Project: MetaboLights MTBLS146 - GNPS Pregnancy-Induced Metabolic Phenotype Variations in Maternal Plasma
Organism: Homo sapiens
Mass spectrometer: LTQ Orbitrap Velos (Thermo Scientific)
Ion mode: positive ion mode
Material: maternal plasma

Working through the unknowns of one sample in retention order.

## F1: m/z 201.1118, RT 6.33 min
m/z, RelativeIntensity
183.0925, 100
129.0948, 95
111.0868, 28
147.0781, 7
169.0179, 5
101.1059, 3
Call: Ion formula probably C10H17O4+. A better scan would help confirm this. Much of the strong signal is not assigned to this ion.

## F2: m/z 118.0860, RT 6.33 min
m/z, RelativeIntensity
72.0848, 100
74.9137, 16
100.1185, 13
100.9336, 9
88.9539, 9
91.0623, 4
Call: Ion formula probably C5H12NO2+. Much of the strong signal is not assigned to this ion.

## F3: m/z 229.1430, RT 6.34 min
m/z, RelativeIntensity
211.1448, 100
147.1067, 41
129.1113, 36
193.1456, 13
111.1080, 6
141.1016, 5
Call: Ion formula probably C12H21O4+. A better scan would help confirm this. Much of the strong signal is not assigned to this ion.

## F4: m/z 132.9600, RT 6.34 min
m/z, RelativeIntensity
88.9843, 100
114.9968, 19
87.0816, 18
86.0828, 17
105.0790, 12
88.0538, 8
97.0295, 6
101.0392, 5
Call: Likely inorganic or metal-containing ion. A better scan would help confirm this. (p = 0.78)

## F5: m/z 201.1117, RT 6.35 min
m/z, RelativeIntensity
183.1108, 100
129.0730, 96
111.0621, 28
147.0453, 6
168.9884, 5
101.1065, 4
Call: Ion formula probably C10H17O4+. A better scan would help confirm this. Much of the strong signal is not assigned to this ion.

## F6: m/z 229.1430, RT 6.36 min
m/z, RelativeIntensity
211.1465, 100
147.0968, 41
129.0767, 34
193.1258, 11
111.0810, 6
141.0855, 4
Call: Ion formula probably C12H21O4+. A better scan would help confirm this. Much of the strong signal is not assigned to this ion.

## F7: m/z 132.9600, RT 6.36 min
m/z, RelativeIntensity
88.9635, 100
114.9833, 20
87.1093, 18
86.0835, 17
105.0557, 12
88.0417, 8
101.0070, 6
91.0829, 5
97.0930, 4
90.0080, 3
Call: Likely inorganic or metal-containing ion. A better scan would help confirm this. (p = 0.78)

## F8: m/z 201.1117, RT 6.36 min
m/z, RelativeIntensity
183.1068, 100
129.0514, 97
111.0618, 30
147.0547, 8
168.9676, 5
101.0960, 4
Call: Ion formula probably C10H17O4+. A better scan would help confirm this. Much of the strong signal is not assigned to this ion.

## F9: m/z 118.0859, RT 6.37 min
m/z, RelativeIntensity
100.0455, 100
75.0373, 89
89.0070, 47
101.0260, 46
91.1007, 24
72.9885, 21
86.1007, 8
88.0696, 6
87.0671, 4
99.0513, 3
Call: Ion formula probably C5H12NO2+. A better scan would help confirm this. Much of the strong signal is not assigned to this ion.

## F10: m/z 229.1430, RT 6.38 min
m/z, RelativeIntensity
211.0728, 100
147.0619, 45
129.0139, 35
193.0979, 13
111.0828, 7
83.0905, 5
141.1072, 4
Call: The ion is C12H21O4+. A better scan would help confirm this. Much of the strong signal is not assigned to this ion.

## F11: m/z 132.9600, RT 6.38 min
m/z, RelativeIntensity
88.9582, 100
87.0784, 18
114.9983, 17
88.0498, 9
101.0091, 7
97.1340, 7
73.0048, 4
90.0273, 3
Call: Likely inorganic or metal-containing ion. A better scan would help confirm this. (p = 0.78)

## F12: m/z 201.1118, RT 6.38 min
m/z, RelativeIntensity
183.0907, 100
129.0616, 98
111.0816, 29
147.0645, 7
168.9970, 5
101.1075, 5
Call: Ion formula probably C10H17O4+. A better scan would help confirm this. Much of the strong signal is not assigned to this ion.

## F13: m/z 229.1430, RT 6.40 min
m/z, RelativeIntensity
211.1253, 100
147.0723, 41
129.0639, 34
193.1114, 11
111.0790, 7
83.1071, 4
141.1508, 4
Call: Likely formula C12H20O4 ([M+H]+, ion C12H21O4+). Much of the strong signal is not assigned to this ion.

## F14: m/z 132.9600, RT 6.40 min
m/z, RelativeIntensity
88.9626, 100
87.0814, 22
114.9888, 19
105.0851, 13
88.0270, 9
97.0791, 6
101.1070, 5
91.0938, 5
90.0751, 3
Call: Likely inorganic or metal-containing ion. A better scan would help confirm this. (p = 0.78)

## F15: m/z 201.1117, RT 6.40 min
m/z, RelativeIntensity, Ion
183.1206, 100, 
129.0908, 97, C7H13O2+ (loss of C3H4O2)
111.1173, 31, C8H15+ (loss of C2H2O4)
147.0835, 7, 
169.0098, 4, 
Call: Ion formula probably C10H17O4+. A better scan would help confirm this. (p = 0.76)

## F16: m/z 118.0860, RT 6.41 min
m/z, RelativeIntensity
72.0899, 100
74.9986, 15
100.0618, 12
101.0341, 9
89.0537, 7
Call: Ion formula probably C5H12NO2+. Much of the strong signal is not assigned to this ion.

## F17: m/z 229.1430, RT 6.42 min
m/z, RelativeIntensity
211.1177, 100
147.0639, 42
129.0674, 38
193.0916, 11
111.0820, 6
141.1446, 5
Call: Ion formula probably C12H21O4+. A better scan would help confirm this. Much of the strong signal is not assigned to this ion.

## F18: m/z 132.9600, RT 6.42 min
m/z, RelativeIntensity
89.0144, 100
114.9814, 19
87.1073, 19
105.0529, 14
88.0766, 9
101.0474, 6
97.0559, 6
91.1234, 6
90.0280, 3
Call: Likely inorganic or metal-containing ion. A better scan would help confirm this. (p = 0.78)

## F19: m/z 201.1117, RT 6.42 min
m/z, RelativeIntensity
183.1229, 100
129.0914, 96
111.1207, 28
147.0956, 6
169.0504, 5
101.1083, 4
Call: Ion formula probably C10H17O4+. A better scan would help confirm this. Much of the strong signal is not assigned to this ion.

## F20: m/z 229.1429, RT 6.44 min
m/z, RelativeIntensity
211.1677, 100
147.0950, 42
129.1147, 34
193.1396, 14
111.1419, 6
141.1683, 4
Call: Ion formula probably C12H21O4+. A better scan would help confirm this. Much of the strong signal is not assigned to this ion.

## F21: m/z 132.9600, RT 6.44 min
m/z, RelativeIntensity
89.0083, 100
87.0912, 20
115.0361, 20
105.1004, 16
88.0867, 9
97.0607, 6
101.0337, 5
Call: Likely inorganic or metal-containing ion. A better scan would help confirm this. (p = 0.78)

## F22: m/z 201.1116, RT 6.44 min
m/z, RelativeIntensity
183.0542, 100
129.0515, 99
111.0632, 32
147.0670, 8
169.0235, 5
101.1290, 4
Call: Ion formula probably C10H17O4+. A better scan would help confirm this. Much of the strong signal is not assigned to this ion.
